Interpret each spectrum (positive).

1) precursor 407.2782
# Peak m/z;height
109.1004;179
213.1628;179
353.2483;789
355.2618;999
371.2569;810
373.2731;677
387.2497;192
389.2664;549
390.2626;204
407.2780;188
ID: Composition C24H39O5+; not identified further. RT 329 s.

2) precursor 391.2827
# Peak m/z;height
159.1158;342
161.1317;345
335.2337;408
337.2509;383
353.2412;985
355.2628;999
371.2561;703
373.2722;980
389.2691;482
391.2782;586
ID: Mass differences fit H2O to 373.2722, 2 H2O to 355.2628, 3 H2O to 337.2509. RT 329 s.

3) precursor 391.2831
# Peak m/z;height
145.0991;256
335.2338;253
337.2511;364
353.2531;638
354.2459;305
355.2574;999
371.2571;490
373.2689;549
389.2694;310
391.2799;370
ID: Composition C24H39O4+; not identified further. This scan alone may not settle the call. RT 330 s.

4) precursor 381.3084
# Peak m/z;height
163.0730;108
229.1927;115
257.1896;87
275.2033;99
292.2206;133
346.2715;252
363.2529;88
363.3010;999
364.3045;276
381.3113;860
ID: Composition C22H41N2O3+; not identified further. This scan alone may not settle the call. Estimated probability 0.92. RT 331 s.
Peak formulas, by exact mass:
m/z 346.2715 C22H36NO2+
m/z 363.3010 C22H39N2O2+
m/z 381.3113 precursor

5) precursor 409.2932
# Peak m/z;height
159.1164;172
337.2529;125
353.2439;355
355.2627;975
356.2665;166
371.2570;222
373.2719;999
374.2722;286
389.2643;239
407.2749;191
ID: Likely Muricholic acid, CC(CCC(=O)O)C1CCC2C3C(O)C(O)C4CC(O)CCC4(C)C3CCC12C or a close isomer (C24H40O5, [M+H]+). Likely class: Steroids and steroid derivatives. Estimated probability 0.79. RT 331 s.
Chance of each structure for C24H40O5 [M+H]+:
Muricholic acid, CC(CCC(=O)O)C1CCC2C3C(O)C(O)C4CC(O)CCC4(C)C3CCC12C, p=0.18
3alpha,11beta,12beta-Trihydroxy-5beta-cholan-24-oic Acid, CC(CCC(=O)O)C1CCC2C3CCC4CC(O)CCC4(C)C3C(O)C(O)C12C, p=0.04
3beta,5alpha,6beta-Trihydroxycholan-24-oic Acid, CC(CCC(=O)O)C1CCC2C3CC(O)C4(O)CC(O)CCC4(C)C3CCC12C, p=0.03
none of these, p=0.75
Peak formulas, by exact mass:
m/z 159.1164 C12H15+
m/z 337.2529 C24H33O+
m/z 355.2627 C24H35O2+
m/z 373.2719 C24H37O3+

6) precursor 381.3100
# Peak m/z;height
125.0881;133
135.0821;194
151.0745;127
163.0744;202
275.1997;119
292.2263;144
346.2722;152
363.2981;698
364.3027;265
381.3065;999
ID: Mass differences fit H2O + NH3 to 346.2722. RT 332 s.

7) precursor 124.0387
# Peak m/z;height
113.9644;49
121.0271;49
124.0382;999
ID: Composition C6H6NO2+; not identified further. This scan alone may not settle the call. RT 332 s.

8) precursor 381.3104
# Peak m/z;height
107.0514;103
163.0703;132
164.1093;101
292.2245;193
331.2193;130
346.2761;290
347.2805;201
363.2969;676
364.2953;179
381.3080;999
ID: Mass differences fit H2O + NH3 to 346.2761. RT 333 s.

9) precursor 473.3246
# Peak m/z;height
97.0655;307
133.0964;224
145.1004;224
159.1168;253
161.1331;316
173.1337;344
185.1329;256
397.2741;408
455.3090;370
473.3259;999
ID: Composition C29H45O5+; not identified further. RT 333 s.

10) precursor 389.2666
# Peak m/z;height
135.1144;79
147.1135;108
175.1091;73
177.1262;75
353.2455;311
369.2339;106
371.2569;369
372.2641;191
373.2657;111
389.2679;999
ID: Composition C24H37O4+; not identified further. RT 334 s.

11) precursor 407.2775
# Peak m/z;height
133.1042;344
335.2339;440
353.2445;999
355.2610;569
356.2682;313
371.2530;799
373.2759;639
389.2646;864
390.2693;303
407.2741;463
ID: Composition C24H39O5+; not identified further. This scan alone may not settle the call. RT 334 s.

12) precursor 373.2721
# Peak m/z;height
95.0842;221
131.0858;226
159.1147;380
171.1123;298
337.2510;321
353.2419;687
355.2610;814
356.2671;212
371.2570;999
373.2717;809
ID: Composition C24H37O3+; not identified further. Much of the strong signal is not assigned to this ion. RT 334 s.

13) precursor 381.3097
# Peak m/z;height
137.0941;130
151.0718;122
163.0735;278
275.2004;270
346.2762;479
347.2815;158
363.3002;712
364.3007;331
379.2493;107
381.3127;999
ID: Tentative composition C22H41N2O3+. RT 334 s.

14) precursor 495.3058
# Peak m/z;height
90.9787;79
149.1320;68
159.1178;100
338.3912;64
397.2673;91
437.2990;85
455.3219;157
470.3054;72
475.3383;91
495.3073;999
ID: Tentative composition C29H44NaO5+. This ion alone may not settle the call. RT 335 s.

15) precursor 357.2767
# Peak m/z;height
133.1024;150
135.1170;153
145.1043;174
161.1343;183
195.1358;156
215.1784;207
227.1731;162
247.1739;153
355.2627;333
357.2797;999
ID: Tentative composition C24H37O2+. RT 337 s.

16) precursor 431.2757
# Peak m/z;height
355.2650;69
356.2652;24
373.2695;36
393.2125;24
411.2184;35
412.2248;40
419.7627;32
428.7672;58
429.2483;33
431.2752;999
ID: Tentative composition C24H40NaO5+. RT 339 s.

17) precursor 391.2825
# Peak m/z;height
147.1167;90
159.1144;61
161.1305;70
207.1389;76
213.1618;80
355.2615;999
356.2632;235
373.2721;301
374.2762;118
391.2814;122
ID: Composition C24H39O4+; not identified further. This scan alone may not settle the call. Estimated probability 0.98. RT 343 s.
Peak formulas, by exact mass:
m/z 147.1167 C11H15+
m/z 207.1389 C13H19O2+
m/z 355.2615 C24H35O2+
m/z 373.2721 C24H37O3+
m/z 391.2814 precursor

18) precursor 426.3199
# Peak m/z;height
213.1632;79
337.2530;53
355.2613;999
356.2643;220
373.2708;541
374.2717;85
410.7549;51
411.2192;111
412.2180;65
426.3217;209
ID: Tentatively cholic acid, CC(CCC(=O)O)C1CCC2C3C(O)CC4CC(O)CCC4(C)C3CC(O)C12C or a related isomer (C24H40O5, [M+NH4]+). This scan alone may not settle the call. Estimated probability 0.65. RT 344 s.
Chance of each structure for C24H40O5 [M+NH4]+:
cholic acid, CC(CCC(=O)O)C1CCC2C3C(O)CC4CC(O)CCC4(C)C3CC(O)C12C, p=0.09
1,3,12-Trihydroxycholan-24-oic acid, CC(CCC(=O)O)C1CCC2C3CCC4CC(O)CC(O)C4(C)C3CC(O)C12C, p=0.06
1beta,3alpha,7alpha-Trihydroxy-5beta-cholan-24-oic Acid, CC(CCC(=O)O)C1CCC2C3C(O)CC4CC(O)CC(O)C4(C)C3CCC12C, p=0.03
avicholic acid, CC(CCC(=O)O)C1C(O)CC2C3C(O)CC4CC(O)CCC4(C)C3CCC21C, p=0.03
none of these, p=0.79
Peak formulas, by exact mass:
m/z 213.1632 C16H21+
m/z 337.2530 C24H33O+
m/z 355.2613 C24H35O2+

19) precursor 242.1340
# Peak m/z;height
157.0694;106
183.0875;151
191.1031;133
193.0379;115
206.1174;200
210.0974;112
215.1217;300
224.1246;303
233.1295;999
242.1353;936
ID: Mass differences fit H2O to 224.1246. RT 344 s.

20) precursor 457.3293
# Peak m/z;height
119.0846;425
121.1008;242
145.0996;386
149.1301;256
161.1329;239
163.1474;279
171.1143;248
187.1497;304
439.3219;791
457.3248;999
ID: Mass differences fit H2O to 439.3219. Small ions: 163.1474 C12H19+, 161.1329 C12H17+, 121.1008 C9H13+. RT 347 s.

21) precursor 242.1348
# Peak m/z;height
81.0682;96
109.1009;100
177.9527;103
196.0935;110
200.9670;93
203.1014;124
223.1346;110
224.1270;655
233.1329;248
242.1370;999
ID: Mass differences fit C2H6O to 196.0935. RT 349 s.

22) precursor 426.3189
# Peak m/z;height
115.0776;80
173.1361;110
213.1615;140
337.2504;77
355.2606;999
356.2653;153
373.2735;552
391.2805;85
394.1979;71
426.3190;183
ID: C24H44NO5+; most likely C24H40O5 as [M+NH4]+. No structure assigned. Likely class: Steroids and steroid derivatives. Estimated probability 0.72. RT 350 s.
Chance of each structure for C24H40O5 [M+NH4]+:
cholic acid, CC(CCC(=O)O)C1CCC2C3C(O)CC4CC(O)CCC4(C)C3CC(O)C12C, p=0.26
1,3,12-Trihydroxycholan-24-oic acid, CC(CCC(=O)O)C1CCC2C3CCC4CC(O)CC(O)C4(C)C3CC(O)C12C, p=0.12
1beta,3alpha,7alpha-Trihydroxy-5beta-cholan-24-oic Acid, CC(CCC(=O)O)C1CCC2C3C(O)CC4CC(O)CC(O)C4(C)C3CCC12C, p=0.07
avicholic acid, CC(CCC(=O)O)C1C(O)CC2C3C(O)CC4CC(O)CCC4(C)C3CCC21C, p=0.05
none of these, p=0.50
Peak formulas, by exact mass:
m/z 337.2504 C24H33O+
m/z 355.2606 C24H35O2+
m/z 373.2735 C24H37O3+
m/z 426.3190 precursor

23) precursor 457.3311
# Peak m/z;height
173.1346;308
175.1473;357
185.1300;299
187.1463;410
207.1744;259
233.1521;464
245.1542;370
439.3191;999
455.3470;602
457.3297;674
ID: Composition C29H45O4+; not identified further. RT 350 s.

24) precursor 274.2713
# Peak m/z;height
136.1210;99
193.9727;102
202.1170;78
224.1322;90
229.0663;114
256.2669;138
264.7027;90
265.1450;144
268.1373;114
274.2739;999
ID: Tentative composition C16H36NO2+. This scan alone may not settle the call. RT 354 s.

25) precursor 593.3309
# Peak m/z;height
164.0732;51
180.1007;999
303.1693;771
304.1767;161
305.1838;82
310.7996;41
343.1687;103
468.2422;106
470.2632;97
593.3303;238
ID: Tentatively Urobilinogen, CCC1=C(C)C(Cc2[nH]c(Cc3[nH]c(CC4NC(=O)C(C)=C4CC)c(C)c3CCC(=O)O)c(CCC(=O)O)c2C)NC1=O (C33H44N4O6, [M+H]+). Likely class: Tetrapyrroles and derivatives. Estimated probability 0.61. RT 356 s.
Chance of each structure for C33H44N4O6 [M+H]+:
Urobilinogen, CCC1=C(C)C(Cc2[nH]c(Cc3[nH]c(CC4NC(=O)C(C)=C4CC)c(C)c3CCC(=O)O)c(CCC(=O)O)c2C)NC1=O, p=0.61
CCC1=C(C)C(Cc2[nH]c(Cc3[nH]c(CC4NC(=O)C(CC)=C4C)c(C)c3CCC(=O)O)c(CCC(=O)O)c2C)NC1=O, p=0.06
none of these, p=0.33
Peak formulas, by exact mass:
m/z 303.1693 C17H23N2O3+
m/z 304.1767 C14H26NO6+
m/z 343.1687 C24H23O2+
m/z 468.2422 C30H32N2O3+•
m/z 470.2632 C26H36N3O5+
m/z 593.3303 precursor

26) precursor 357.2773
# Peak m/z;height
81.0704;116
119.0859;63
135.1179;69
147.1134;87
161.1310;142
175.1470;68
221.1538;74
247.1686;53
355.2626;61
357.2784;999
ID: Composition C24H37O2+; not identified further. Possibly formed in the source. RT 357 s.

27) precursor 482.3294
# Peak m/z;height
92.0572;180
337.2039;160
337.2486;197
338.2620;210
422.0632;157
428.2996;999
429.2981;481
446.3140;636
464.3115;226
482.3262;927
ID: Tentative composition C27H48NO4S+. This scan alone may not settle the call. RT 357 s.

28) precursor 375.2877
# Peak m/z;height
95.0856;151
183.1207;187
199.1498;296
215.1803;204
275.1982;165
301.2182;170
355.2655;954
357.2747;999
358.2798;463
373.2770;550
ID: Composition C24H39O3+; not identified further. This scan alone may not settle the call. RT 358 s.

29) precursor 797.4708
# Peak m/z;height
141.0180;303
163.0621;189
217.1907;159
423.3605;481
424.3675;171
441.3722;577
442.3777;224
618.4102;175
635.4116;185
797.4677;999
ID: C42H69O14+; most likely C42H68O14 as [M+H]+. No structure assigned. This scan alone may not settle the call. Estimated probability 0.74. RT 359 s.
Chance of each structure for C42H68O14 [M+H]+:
Soyasaponin III, CC1(C)CC(O)C2(C)CCC3(C)C(=CCC4C5(C)CCC(OC6OC(C(=O)O)C(O)C(O)C6OC6OC(CO)C(O)C(O)C6O)C(C)(CO)C5CCC43C)C2C1, p=0.35
CC1(C)CC2C3=CCC4C5(C)CCC(OC6OC(C(=O)O)C(O)C(O)C6OC6OC(CO)C(O)C(O)C6O)C(C)(CO)C5CCC4(C)C3(C)CCC2(C)CC1O, p=0.15
none of these, p=0.50
Peak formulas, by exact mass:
m/z 141.0180 C6H5O4+
m/z 423.3605 C30H47O+
m/z 424.3675 C30H48O+•
m/z 441.3722 C30H49O2+
m/z 618.4102 C36H58O8+•
m/z 635.4116 C36H59O9+
m/z 797.4677 precursor

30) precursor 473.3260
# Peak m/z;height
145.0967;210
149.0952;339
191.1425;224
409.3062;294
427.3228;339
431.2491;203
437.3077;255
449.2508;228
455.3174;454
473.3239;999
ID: Composition C29H45O5+; not identified further. RT 363 s.

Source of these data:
Organism or sample type: Mus musculus
Acquired on: maXis
Run details: method: reverse phase C18, ESI positive, maXis Impact HD; strain: C57Bl/6; antibiotics: none; treatment: normal chow diet; material: feces; time: 6 months; extract: ethanol-water (9:1)
Dataset: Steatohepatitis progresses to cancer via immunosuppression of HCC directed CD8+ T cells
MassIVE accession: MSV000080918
